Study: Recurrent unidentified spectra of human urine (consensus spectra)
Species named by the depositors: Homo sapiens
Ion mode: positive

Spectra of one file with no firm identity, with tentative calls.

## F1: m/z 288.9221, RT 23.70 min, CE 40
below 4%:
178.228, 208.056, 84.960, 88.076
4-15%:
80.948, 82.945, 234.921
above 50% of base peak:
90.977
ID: Reads as inorganic or metal-containing ion. (p = 0.80)

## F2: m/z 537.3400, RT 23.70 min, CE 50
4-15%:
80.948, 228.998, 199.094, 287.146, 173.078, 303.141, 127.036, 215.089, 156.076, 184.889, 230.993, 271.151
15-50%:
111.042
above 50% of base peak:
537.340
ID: [M+Na]+ of C28H50O8; best candidate, uncertain: CC(C)(C)CC(C)(C)c1ccc(OCCOCCOCCOCCOCCOCCOCCO)cc1.

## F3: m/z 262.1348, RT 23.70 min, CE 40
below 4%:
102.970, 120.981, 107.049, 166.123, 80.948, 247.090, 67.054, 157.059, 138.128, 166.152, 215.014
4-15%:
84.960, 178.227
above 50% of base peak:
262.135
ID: Low-mass fragments fit 67.054 C5H7+. No formula scored well. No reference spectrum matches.

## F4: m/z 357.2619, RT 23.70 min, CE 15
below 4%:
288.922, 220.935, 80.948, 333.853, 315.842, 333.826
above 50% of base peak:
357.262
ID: Ion formula C18H38NaO5+; adduct and structure open. Another ion of the same compound would help confirm this.

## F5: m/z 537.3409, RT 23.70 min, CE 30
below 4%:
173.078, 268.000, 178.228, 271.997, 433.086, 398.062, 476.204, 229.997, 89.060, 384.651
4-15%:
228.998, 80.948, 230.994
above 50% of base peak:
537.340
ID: Tentative composition C28H50NaO8+. A better scan would help confirm this.

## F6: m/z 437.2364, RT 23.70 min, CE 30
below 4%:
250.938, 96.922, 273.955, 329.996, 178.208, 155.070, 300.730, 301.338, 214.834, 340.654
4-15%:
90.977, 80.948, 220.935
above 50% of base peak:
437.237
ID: Tentative composition C18H38NaO10+. Another ion of the same compound would help confirm this.

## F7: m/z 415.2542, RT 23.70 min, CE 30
4-15%:
80.948, 251.899, 91.057, 232.929, 90.977, 222.900, 73.047, 240.911, 214.210, 335.146, 285.134
15-50%:
133.086 [C6H13O3+ from *CCOCCOCCO], 344.977
above 50% of base peak:
89.060 [C4H9O2+ from *CCOCCO]
ID: Likely Nonaethylene glycol, OCCOCCOCCOCCOCCOCCOCCOCCOCCO (C18H38O10, [M+H]+). (p = 0.83).
Possible structures for C18H38O10 [M+H]+ (probability): Nonaethylene glycol, OCCOCCOCCOCCOCCOCCOCCOCCOCCO, p=83% | COCOCOCCCOCOCCCOCOCCCOCCOCCO, p=4% | other, p=13%

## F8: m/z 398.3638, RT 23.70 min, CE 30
below 4%:
333.815, 214.918, 357.148, 65.926, 88.027
4-15%:
398.365 [precursor], 80.948, 232.928, 236.024
above 50% of base peak:
309.279 [C20H37O2+ loss of C4H11NO]
ID: Tentative composition C24H48NO3+. A better scan would help confirm this. (p = 0.79)
